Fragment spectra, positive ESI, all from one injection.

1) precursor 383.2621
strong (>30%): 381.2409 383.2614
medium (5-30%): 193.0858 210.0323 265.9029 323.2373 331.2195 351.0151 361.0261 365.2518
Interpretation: Precursor loses H2O to 365.2518. No formula scored well. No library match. tR 5.2 min.

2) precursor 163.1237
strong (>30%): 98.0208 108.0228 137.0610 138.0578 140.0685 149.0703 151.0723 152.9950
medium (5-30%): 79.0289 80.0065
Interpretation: No formula scored well. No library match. tR 3.5 min.

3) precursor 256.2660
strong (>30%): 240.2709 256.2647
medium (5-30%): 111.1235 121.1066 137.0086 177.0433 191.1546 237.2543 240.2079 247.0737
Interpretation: Ion formula probably C16H34NO+. A better scan would help confirm this. tR 4.5 min.

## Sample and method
MS platform: impact
Study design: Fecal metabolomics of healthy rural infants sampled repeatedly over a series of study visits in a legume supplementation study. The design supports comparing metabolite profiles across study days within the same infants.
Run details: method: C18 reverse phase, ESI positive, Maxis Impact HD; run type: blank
Project: Malawi Legume Study
